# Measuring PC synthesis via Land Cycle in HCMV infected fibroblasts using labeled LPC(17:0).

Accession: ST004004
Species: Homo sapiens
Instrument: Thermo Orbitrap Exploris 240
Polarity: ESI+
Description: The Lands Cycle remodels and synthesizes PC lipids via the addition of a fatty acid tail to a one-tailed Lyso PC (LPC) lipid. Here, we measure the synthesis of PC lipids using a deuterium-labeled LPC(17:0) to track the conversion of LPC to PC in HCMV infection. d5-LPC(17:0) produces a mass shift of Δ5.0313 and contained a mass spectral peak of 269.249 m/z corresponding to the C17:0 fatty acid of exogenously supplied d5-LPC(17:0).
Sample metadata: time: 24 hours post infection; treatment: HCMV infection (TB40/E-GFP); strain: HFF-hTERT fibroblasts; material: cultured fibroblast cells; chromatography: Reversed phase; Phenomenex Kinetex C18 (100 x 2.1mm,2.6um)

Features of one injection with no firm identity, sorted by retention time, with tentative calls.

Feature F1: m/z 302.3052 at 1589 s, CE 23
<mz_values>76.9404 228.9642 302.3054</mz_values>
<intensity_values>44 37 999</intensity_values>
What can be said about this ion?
Ion formula probably C18H40NO2+. This scan alone may not settle the call.

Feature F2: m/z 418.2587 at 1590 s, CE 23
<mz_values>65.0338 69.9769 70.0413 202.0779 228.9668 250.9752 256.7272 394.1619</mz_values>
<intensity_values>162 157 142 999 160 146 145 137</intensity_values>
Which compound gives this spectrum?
Ion formula probably C24H36NO5+. This ion alone may not settle the call. (p = 0.66).
Peak formulas, by exact mass: m/z 202.0779 C16H10+•

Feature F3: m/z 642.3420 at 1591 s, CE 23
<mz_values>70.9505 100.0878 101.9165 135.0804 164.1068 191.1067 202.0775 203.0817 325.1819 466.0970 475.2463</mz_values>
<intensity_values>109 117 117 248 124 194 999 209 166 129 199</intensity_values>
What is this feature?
Tentatively CC(C)(c1ccc(OCC(O)COc2ccc(C(C)(C)c3ccc(OCC4CO4)cc3)cc2)cc1)c1ccc(OCC2CO2)cc1 (C39H44O7, [M+NH4]+). (p = 0.55).
Peak formulas, by exact mass: m/z 135.0804 C9H11O+; m/z 164.1068 C10H14NO+; m/z 191.1067 C12H15O2+; m/z 202.0775 C16H10+•; m/z 325.1819 C24H23N+•
Candidates for C39H44O7 [M+NH4]+, with the chance of each: CC(C)(c1ccc(OCC(O)COc2ccc(C(C)(C)c3ccc(OCC4CO4)cc3)cc2)cc1)c1ccc(OCC2CO2)cc1 0.55; something else 0.45

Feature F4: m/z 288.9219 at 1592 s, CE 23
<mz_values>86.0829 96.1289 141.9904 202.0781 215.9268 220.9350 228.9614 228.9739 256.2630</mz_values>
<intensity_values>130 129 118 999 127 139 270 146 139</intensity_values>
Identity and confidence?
Likely inorganic or metal-containing ion. This scan alone may not settle the call. (p = 0.78)

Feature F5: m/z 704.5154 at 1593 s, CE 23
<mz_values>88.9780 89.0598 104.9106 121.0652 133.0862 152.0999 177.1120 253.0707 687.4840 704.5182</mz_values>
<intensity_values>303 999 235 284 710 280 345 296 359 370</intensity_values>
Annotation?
Ion formula probably C34H74NO13+. (p = 0.63).
Peak formulas, by exact mass: m/z 89.0598 C4H9O2+; m/z 121.0652 C8H9O+; m/z 133.0862 C6H13O3+; m/z 177.1120 C8H17O4+; m/z 253.0707 C12H13O6+; m/z 704.5182 C34H74NO13+ (precursor)
Candidates for C34H70O13 [M+NH4]+, with the chance of each: CCCCCCCCCCOCCOCCOCCOCCOCCOCCOCCOCCOCCOCCOCCOCCO 0.13; something else 0.87

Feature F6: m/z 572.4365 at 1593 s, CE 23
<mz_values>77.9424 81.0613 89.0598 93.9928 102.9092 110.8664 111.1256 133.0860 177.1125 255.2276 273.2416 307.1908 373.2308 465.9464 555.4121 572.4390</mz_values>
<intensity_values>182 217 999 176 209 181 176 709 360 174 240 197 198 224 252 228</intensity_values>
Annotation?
Ion formula probably C28H62NO10+. (p = 0.53).
Peak formulas, by exact mass: m/z 89.0598 C4H9O2+; m/z 133.0860 C6H13O3+; m/z 177.1125 C8H17O4+; m/z 273.2416 C16H33O3+; m/z 307.1908 C18H27O4+; m/z 572.4390 C28H62NO10+ (precursor)
Candidates for C28H58O10 [M+NH4]+, with the chance of each: CCCCCCCCCCOCCOCCOCCOCCOCCOCCOCCOCCOCCO 0.17; something else 0.83

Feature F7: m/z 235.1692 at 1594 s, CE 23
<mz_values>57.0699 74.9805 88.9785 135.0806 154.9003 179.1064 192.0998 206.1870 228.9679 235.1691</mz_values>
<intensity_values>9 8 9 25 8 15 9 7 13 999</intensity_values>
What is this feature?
Likely formula C15H22O2 ([M+H]+, ion C15H23O2+).

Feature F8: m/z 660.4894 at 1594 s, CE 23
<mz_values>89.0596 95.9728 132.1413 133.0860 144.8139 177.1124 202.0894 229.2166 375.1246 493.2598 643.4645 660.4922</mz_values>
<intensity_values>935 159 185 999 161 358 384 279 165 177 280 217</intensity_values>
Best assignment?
Likely formula C32H66O12 ([M+NH4]+, ion C32H70NO12+). (p = 0.84).
Peak formulas, by exact mass: m/z 89.0596 C4H9O2+; m/z 133.0860 C6H13O3+; m/z 177.1124 C8H17O4+; m/z 229.2166 C14H29O2+; m/z 643.4645 C32H67O12+ loss of NH3; m/z 660.4922 C32H70NO12+ (precursor)
Candidates for C32H66O12 [M+NH4]+, with the chance of each: CCCCCCCCCCOCCOCCOCCOCCOCCOCCOCCOCCOCCOCCOCCO 0.48; something else 0.52

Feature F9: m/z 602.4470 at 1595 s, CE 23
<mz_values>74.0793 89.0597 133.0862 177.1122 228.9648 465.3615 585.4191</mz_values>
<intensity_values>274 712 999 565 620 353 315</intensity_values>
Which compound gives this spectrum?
Ion formula probably C29H64NO11+. (p = 0.63).
Peak formulas, by exact mass: m/z 89.0597 C4H9O2+; m/z 133.0862 C6H13O3+; m/z 177.1122 C8H17O4+; m/z 585.4191 C29H61O11+ loss of NH3
Candidates for C29H60O11 [M+NH4]+, with the chance of each: CCCCCCCCCOCCOCCOCCOCCOCCOCCOCCOCCOCCOCCO 0.11; something else 0.89

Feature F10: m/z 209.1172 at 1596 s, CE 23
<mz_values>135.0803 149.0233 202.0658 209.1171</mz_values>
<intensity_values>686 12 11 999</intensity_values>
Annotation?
Likely formula C12H16O3 ([M+H]+, ion C12H17O3+). (p = 0.77).
Peak formulas, by exact mass: m/z 135.0803 C9H11O+ loss of C3H6O2; m/z 209.1171 C12H17O3+ (precursor)

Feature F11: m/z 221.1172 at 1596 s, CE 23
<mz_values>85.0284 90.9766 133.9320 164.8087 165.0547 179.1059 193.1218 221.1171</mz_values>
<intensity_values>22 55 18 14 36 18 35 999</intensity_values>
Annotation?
Ion formula C13H17O3+; adduct and structure open. This scan alone may not settle the call. (p = 0.93).
Peak formulas, by exact mass: m/z 85.0284 C4H5O2+; m/z 165.0547 C9H9O3+ loss of C4H8; m/z 179.1059 C11H15O2+ loss of C2H2O; m/z 193.1218 C12H17O2+ loss of CO; m/z 221.1171 C13H17O3+ (precursor)

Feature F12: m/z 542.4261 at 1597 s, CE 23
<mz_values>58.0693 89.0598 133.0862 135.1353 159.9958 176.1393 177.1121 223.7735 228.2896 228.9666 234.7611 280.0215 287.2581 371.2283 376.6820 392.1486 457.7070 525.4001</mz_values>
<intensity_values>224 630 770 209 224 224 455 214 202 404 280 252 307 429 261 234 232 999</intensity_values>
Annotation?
Ion formula probably C27H60NO9+. (p = 0.69).
Peak formulas, by exact mass: m/z 89.0598 C4H9O2+; m/z 133.0862 C6H13O3+; m/z 177.1121 C8H17O4+; m/z 287.2581 C17H35O3+; m/z 371.2283 C16H35O9+; m/z 525.4001 C27H57O9+ loss of NH3
Candidates for C27H56O9 [M+NH4]+, with the chance of each: CCCCCCCCCCCOCCOCCOCCOCCOCCOCCOCCOCCO 0.17; something else 0.83

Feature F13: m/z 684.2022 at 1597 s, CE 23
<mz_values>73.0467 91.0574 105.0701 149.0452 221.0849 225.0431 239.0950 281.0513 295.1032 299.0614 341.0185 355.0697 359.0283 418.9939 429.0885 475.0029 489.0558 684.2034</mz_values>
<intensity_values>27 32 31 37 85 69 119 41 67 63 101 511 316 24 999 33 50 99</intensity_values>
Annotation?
Likely siloxane background ion. (p = 0.95)

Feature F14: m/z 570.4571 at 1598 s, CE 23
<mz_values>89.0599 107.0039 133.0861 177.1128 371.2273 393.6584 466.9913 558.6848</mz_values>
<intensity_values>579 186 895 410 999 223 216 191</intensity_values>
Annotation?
Likely formula C29H60O9 ([M+NH4]+, ion C29H64NO9+). (p = 0.89).
Peak formulas, by exact mass: m/z 89.0599 C4H9O2+; m/z 133.0861 C6H13O3+; m/z 177.1128 C8H17O4+; m/z 371.2273 C16H35O9+
Candidates for C29H60O9 [M+NH4]+, with the chance of each: CCCCCCCCCCCC(C)OCCOCCOCCOCCOCCOCCOCCOCCO 0.23; CCCCCCCCCCCCCOCCOCCOCCOCCOCCOCCOCCOCCO 0.06; CCCCCCC(CCCCCC)OCCOCCOCCOCCOCCOCCOCCOCCO (in silico) 0.03; something else 0.68

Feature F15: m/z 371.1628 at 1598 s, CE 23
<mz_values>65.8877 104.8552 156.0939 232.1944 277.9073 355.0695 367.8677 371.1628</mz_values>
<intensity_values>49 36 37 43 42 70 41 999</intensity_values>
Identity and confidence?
Likely siloxane background ion. This scan alone may not settle the call. (p = 0.93)

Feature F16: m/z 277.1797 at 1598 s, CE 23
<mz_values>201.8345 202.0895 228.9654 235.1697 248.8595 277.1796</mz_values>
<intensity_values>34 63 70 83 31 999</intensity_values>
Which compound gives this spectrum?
Ion formula C17H25O3+; adduct and structure open.

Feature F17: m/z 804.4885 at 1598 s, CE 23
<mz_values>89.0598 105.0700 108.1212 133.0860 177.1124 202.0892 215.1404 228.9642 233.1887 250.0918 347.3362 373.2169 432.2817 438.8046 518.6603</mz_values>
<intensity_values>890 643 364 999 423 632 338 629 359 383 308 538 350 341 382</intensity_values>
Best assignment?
Ion formula probably C44H70NO12+. (p = 0.57).
Peak formulas, by exact mass: m/z 105.0700 C8H9+; m/z 250.0918 C9H16NO7+; m/z 373.2169 C26H29O2+; m/z 432.2817 C33H36+•

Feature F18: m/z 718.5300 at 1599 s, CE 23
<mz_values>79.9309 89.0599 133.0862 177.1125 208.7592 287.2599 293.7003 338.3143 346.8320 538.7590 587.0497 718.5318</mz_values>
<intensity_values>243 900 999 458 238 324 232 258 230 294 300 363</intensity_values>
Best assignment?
Ion formula probably C35H76NO13+. (p = 0.74).
Peak formulas, by exact mass: m/z 89.0599 C4H9O2+; m/z 133.0862 C6H13O3+; m/z 177.1125 C8H17O4+; m/z 287.2599 C20H33N+•; m/z 718.5318 C35H76NO13+ (precursor)

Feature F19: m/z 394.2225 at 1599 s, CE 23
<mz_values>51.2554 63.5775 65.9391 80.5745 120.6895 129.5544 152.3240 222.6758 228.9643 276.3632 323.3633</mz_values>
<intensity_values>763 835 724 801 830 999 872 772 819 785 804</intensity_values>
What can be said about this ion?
Ion formula probably C21H32NO6+. This ion alone may not settle the call. Some main peaks are unassigned, so the spectrum may be mixed.

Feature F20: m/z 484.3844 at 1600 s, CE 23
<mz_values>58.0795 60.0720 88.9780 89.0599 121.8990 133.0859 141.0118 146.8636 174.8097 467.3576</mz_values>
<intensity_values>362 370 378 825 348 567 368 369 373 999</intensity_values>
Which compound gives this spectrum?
Ion formula probably C24H54NO8+. This scan alone may not settle the call. The spectrum may be mixed.

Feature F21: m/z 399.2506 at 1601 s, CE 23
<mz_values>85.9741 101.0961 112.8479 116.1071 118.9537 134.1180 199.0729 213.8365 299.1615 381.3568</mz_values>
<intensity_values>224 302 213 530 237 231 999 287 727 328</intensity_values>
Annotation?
Tentatively Tri(butoxyethyl)phosphate, CCCCOCCOP(=O)(OCCOCCCC)OCCOCCCC (C18H39O7P, [M+H]+). (p = 0.61) The spectrum may be mixed.
Peak formulas, by exact mass: m/z 101.0961 C6H13O+; m/z 118.9537 C2O4P+; m/z 199.0729 C6H16O5P+; m/z 299.1615 C12H28O6P+
Candidates for C18H39O7P [M+H]+, with the chance of each: Tri(butoxyethyl)phosphate, CCCCOCCOP(=O)(OCCOCCCC)OCCOCCCC 0.80; tris[1-(2-methylpropoxy)ethyl] phosphate, CC(C)COC(C)OP(=O)(OC(C)OCC(C)C)OC(C)OCC(C)C 0.08; tris(1-propoxypropyl) phosphate, CCCOC(CC)OP(=O)(OC(CC)OCCC)OC(CC)OCCC 0.03; something else 0.09

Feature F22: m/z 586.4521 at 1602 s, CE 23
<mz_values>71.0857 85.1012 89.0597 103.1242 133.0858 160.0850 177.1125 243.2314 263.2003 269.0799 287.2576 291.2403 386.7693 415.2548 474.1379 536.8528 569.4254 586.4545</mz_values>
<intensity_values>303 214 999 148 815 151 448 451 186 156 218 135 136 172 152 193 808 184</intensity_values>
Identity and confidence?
[M+NH4]+ of C29H60O10; a weak lead is CCCCCCCCCCCOCCOCCOCCOCCOCCOCCOCCOCCOCCO or something close to it. (p = 0.52).
Peak formulas, by exact mass: m/z 71.0857 C5H11+; m/z 85.1012 C6H13+; m/z 89.0597 C4H9O2+; m/z 133.0858 C6H13O3+; m/z 177.1125 C8H17O4+; m/z 243.2314 C15H31O2+; m/z 263.2003 C17H27O2+; m/z 287.2576 C17H35O3+; m/z 415.2548 C18H39O10+; m/z 569.4254 C29H61O10+ loss of NH3; m/z 586.4545 C29H64NO10+ (precursor)
Candidates for C29H60O10 [M+NH4]+, with the chance of each: CCCCCCCCCCCOCCOCCOCCOCCOCCOCCOCCOCCOCCO 0.49; something else 0.51

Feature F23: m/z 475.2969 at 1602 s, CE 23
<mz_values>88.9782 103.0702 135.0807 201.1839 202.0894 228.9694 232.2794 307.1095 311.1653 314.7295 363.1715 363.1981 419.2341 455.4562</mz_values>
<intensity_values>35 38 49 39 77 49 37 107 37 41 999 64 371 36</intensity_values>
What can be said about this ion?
Tentatively bis(2,4-ditert-butylphenyl) hydrogen phosphate, CC(C)(C)c1ccc(OP(=O)(O)Oc2ccc(C(C)(C)C)cc2C(C)(C)C)c(C(C)(C)C)c1 (C28H43O4P, [M+H]+). (p = 0.54).
Peak formulas, by exact mass: m/z 135.0807 C9H11O+; m/z 307.1095 C16H20O4P+; m/z 363.1715 C20H28O4P+; m/z 419.2341 C24H36O4P+ loss of C4H8
Candidates for C28H43O4P [M+H]+, with the chance of each: bis(2,4-ditert-butylphenyl) hydrogen phosphate, CC(C)(C)c1ccc(OP(=O)(O)Oc2ccc(C(C)(C)C)cc2C(C)(C)C)c(C(C)(C)C)c1 0.54; something else 0.46

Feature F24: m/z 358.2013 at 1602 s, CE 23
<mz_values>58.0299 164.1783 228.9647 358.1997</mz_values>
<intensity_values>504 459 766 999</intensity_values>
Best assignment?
Ion formula probably C21H28NO4+.

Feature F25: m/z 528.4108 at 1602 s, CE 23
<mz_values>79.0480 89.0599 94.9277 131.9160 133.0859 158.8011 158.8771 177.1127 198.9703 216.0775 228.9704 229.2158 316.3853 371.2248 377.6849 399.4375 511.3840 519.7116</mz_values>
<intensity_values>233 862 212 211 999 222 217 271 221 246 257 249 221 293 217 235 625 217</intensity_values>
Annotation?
Likely formula C26H54O9 ([M+NH4]+, ion C26H58NO9+). (p = 0.79).
Peak formulas, by exact mass: m/z 89.0599 C4H9O2+; m/z 133.0859 C6H13O3+; m/z 177.1127 C8H17O4+; m/z 229.2158 C14H29O2+; m/z 511.3840 C26H55O9+ loss of NH3
Candidates for C26H54O9 [M+NH4]+, with the chance of each: CCCCCCCCCCOCCOCCOCCOCCOCCOCCOCCOCCO 0.46; something else 0.54
